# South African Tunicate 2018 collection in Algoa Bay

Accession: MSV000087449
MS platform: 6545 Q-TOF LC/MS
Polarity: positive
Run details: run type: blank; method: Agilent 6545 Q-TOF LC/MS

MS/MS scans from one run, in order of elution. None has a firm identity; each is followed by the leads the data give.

add_spectrum(Id="S1", PrecursorMz=255.2318, Z="1+", RetentionTimeS=158, ions=[(55.0546,27,"C4H7+"),(57.0706,100,"C4H9+"),(58.0732,14),(59.0675,6),(69.0701,20,"C5H9+"),(71.0862,15,"C5H11+"),(83.0862,15,"C6H11+"),(85.1003,10,"C6H13+"),(87.0441,9,"C4H7O2+"),(89.0598,34),(90.0656,8),(95.0695,5),(97.0999,18),(98.1059,7),(102.0889,10),(107.0867,11),(111.0825,8),(117.0900,6,"C6H13O2+"),(121.1003,17,"C9H13+"),(135.1153,8),(198.9319,5),(209.8734,5)])
Interpretation: Likely formula C16H30O2 ([M+H]+, ion C16H31O2+).

add_spectrum(Id="S2", PrecursorMz=285.2788, Z="1+", RetentionTimeS=167, ions=[(55.0185,11,"C3H3O+"),(57.0704,100,"C4H9+"),(58.0728,22),(71.0852,84,"C5H11+"),(75.0436,22,"C3H7O2+"),(83.0495,11,"C5H7O+"),(83.0851,37,"C6H11+"),(85.1003,46,"C6H13+"),(87.0438,20,"C4H7O2+"),(90.0625,17),(97.0282,14),(106.0869,41),(107.0857,27,"C8H11+"),(109.1002,16,"C8H13+"),(117.0914,18,"C6H13O2+"),(148.0848,14),(165.1641,11),(166.0986,22),(193.8408,21),(238.8887,16),(257.1888,15),(258.0874,11)])
Interpretation: Likely formula C18H36O2 ([M+H]+, ion C18H37O2+).

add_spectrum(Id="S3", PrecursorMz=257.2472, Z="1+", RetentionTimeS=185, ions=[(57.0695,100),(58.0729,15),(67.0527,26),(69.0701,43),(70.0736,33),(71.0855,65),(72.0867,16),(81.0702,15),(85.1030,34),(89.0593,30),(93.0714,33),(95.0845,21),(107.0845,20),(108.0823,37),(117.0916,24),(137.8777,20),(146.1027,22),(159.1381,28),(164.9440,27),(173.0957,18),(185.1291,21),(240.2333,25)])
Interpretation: The ion is C16H33O2+.

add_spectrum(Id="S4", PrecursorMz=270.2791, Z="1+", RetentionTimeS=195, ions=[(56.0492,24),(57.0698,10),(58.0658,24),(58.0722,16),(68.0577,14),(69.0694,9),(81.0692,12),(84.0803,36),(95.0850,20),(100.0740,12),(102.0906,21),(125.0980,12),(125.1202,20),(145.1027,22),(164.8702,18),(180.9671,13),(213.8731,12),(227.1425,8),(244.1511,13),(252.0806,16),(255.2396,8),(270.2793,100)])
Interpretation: Likely formula C17H35NO ([M+H]+, ion C17H36NO+).

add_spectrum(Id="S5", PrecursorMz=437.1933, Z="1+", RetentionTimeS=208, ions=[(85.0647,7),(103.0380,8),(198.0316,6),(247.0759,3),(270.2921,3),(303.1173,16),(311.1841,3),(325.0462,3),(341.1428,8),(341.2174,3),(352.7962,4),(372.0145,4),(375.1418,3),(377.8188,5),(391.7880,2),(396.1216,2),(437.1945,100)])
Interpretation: Ion formula probably C24H30NaO6+. This scan alone may not settle the call.

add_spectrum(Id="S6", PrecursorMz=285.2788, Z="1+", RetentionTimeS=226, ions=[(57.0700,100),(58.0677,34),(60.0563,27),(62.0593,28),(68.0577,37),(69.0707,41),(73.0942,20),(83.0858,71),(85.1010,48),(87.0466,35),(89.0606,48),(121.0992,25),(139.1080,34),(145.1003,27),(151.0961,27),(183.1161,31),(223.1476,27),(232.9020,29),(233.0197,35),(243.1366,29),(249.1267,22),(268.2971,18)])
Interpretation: The ion is C18H37O2+. Much of the strong signal is not assigned to this ion.

add_spectrum(Id="S7", PrecursorMz=290.2688, Z="1+", RetentionTimeS=235, ions=[(57.0704,77,"C4H9+"),(84.0674,8),(113.9608,17),(120.0801,18),(122.0798,31),(143.1068,45,"C8H15O2+"),(148.0835,12),(163.1142,9),(166.1342,6),(186.9202,19),(217.1940,31),(242.2491,100,"C15H32NO+ (loss of CH4O2)"),(243.2557,10),(252.1251,44),(260.1129,13),(274.0968,14),(290.2665,37,"C16H36NO3+ (precursor)")])
Interpretation: Ion formula probably C16H36NO3+.
Chance of each structure for C16H32O3 [M+NH4]+: 0.17 hydroxyhexadecanoate, CCCCCCCCCCCCCCC(O)C(=O)O | 0.83 something else

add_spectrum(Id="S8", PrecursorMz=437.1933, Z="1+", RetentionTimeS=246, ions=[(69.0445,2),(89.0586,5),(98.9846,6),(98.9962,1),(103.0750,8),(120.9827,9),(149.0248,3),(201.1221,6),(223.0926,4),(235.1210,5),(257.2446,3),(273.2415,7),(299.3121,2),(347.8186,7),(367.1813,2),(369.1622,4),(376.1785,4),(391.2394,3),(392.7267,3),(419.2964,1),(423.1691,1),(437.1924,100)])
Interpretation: Ion formula probably C24H30NaO6+. This scan alone may not settle the call.

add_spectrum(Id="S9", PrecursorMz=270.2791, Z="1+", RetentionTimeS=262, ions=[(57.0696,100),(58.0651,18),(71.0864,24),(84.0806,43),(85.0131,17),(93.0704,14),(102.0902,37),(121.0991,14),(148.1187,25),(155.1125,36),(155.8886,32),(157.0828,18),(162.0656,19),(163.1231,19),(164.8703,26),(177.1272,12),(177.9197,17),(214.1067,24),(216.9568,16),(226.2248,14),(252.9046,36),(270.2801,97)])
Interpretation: Likely formula C17H35NO ([M+H]+, ion C17H36NO+).

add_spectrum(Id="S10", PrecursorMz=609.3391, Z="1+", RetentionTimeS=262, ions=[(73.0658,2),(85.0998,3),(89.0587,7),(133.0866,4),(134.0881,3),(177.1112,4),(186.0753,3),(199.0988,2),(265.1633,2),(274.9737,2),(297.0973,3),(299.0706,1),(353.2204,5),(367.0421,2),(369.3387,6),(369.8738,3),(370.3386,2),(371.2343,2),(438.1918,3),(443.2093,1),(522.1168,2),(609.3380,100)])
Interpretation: Ion formula probably C34H50NaO8+. This ion alone may not settle the call.

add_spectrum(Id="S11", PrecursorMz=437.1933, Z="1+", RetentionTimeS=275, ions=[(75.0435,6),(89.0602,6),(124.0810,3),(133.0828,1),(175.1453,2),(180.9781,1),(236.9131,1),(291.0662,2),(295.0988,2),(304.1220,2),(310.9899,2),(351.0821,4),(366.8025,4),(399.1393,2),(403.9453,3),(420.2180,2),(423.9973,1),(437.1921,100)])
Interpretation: Ion formula probably C24H30NaO6+. This scan alone may not settle the call.

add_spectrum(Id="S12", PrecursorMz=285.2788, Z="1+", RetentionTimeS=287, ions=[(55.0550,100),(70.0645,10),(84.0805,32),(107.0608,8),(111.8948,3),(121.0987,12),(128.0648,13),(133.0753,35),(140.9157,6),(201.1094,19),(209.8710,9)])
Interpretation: Fragments with one fitting formula: 84.0805 C5H10N+, 70.0645 C4H8N+, 55.0550 C4H7+. No confident formula. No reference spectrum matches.

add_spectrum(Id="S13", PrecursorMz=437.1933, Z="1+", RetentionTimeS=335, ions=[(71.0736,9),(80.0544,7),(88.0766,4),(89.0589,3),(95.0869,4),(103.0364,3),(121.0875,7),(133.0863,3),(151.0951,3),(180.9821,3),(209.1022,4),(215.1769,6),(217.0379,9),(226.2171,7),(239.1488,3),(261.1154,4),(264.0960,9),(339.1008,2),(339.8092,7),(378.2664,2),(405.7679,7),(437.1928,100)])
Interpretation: Ion formula probably C24H30NaO6+. This scan alone may not settle the call.

add_spectrum(Id="S14", PrecursorMz=257.2472, Z="1+", RetentionTimeS=352, ions=[(57.0706,100,"C4H9+"),(62.0610,22),(69.0688,40,"C5H9+"),(71.0496,61,"C4H7O+"),(71.0864,31,"C5H11+"),(79.0540,72,"C6H7+"),(83.0478,8),(83.0859,36,"C6H11+"),(89.0590,56),(95.0849,46,"C7H11+"),(103.0743,58,"C5H11O2+"),(103.1034,4),(109.1010,58,"C8H13+"),(109.1305,4),(116.9830,27),(117.0907,51,"C6H13O2+"),(125.8756,23),(142.0652,43),(168.8690,16),(216.1022,40),(230.2481,11),(240.2301,15)])
Interpretation: Likely formula C16H32O2 ([M+H]+, ion C16H33O2+).

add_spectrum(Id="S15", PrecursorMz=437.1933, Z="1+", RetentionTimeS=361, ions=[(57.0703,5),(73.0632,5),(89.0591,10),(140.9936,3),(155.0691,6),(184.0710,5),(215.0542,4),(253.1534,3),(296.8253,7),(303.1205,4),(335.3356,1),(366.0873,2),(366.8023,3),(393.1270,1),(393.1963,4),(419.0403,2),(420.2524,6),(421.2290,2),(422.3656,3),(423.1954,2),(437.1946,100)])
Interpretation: Fragments with one fitting formula: 89.0591 C4H9O2+, 57.0703 C4H9+. No confident formula. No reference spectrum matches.

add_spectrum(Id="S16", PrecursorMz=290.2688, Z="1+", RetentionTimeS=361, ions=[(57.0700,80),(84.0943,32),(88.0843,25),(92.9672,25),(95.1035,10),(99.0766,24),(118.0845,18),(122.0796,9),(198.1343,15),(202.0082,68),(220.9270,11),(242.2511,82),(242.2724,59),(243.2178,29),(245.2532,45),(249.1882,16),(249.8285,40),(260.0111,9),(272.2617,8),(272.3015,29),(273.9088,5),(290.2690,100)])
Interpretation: Ion formula probably C16H36NO3+. Much of the strong signal is not assigned to this ion.

add_spectrum(Id="S17", PrecursorMz=663.4536, Z="1+", RetentionTimeS=366, ions=[(85.1003,10,"C6H13+"),(89.0597,35),(97.1017,13,"C7H13+"),(177.1115,16),(243.1528,7),(329.0274,12),(439.2044,13,"C26H32O4P+"),(467.1989,7),(495.2600,23),(496.2712,23,"C30H41O4P+•"),(551.3278,91,"C34H48O4P+"),(552.3331,40),(553.3349,13),(584.2962,7),(607.3922,100,"C38H56O4P+ (loss of C4H8)"),(608.3929,41),(609.3918,10),(610.4063,9),(612.8786,10),(648.4392,7),(649.3557,9),(663.4540,98,"C42H64O4P+ (precursor)")])
Interpretation: [M+H]+ of C42H63O4P, probably Tris(2,4-di-tert-butylphenyl)phosphate, CC(C)(C)c1ccc(OP(=O)(Oc2ccc(C(C)(C)C)cc2C(C)(C)C)Oc2ccc(C(C)(C)C)cc2C(C)(C)C)c(C(C)(C)C)c1. Likely class: Organic phosphoric acids and derivatives.
Chance of each structure for C42H63O4P [M+H]+: 0.83 Tris(2,4-di-tert-butylphenyl)phosphate, CC(C)(C)c1ccc(OP(=O)(Oc2ccc(C(C)(C)C)cc2C(C)(C)C)Oc2ccc(C(C)(C)C)cc2C(C)(C)C)c(C(C)(C)C)c1 | 0.17 something else

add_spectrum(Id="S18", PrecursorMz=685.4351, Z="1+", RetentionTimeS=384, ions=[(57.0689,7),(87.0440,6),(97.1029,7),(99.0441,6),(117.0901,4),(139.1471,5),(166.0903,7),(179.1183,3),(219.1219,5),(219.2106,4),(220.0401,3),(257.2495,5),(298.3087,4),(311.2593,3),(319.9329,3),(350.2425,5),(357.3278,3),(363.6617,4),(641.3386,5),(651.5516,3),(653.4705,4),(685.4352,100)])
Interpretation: The ion is C42H63NaO4P+. This ion alone may not settle the call.

add_spectrum(Id="S19", PrecursorMz=290.2688, Z="1+", RetentionTimeS=416, ions=[(58.0662,33),(68.0494,17,"C4H6N+"),(68.0580,6),(74.0583,6),(81.0334,5,"C5H5O+"),(86.0609,17,"C4H8NO+"),(93.0710,11),(122.0798,31),(149.0858,2),(181.1591,8),(184.8526,4),(186.0565,4),(189.1654,7),(214.8240,14),(234.1229,10),(242.2475,100,"C15H32NO+ (loss of CH4O2)"),(242.8386,5),(249.8359,7),(252.9667,13),(290.2705,94,"C16H36NO3+ (precursor)")])
Interpretation: [M+H]+ of C16H35NO3; a weak lead is N,N-bis(2-hydroxyethyl)dodecan-1-amine oxide, CCCCCCCCCCCC[N+]([O-])(CCO)CCO or something close to it. Likely class: Organonitrogen compounds. This scan alone may not settle the call.
Chance of each structure for C16H35NO3 [M+H]+: 0.57 N,N-bis(2-hydroxyethyl)dodecan-1-amine oxide, CCCCCCCCCCCC[N+]([O-])(CCO)CCO | 0.43 something else

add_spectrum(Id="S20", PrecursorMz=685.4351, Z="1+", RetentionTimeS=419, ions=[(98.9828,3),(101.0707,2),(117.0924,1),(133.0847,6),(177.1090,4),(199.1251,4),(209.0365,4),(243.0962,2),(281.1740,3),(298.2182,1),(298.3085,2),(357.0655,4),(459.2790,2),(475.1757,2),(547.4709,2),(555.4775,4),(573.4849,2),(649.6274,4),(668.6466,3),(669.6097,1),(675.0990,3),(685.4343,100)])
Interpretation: The ion is C42H63NaO4P+. This ion alone may not settle the call.

add_spectrum(Id="S21", PrecursorMz=528.4985, Z="1+", RetentionTimeS=430, ions=[(57.0341,3),(57.0699,7,"C4H9+"),(67.0540,3),(69.0691,3),(71.0855,12,"C5H11+"),(81.0695,3),(83.0833,3),(85.1015,2),(95.0845,3),(97.1014,3),(119.0855,3),(121.0994,6),(124.1198,3),(133.0639,4),(193.0512,2),(242.2476,8,"C15H32NO+"),(255.2313,3),(274.2486,2),(283.2632,100,"C18H35O2+"),(284.2672,26),(291.2722,6)])
Interpretation: Ion formula probably C32H66NO4+. This scan alone may not settle the call.

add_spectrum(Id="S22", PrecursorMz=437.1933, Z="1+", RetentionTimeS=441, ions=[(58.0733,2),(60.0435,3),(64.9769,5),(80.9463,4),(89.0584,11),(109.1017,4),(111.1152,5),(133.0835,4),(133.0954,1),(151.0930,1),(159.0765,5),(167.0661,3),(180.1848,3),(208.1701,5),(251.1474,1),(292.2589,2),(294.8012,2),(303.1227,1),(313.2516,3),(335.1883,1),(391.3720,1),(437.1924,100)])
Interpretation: Ion formula probably C24H30NaO6+. This scan alone may not settle the call.
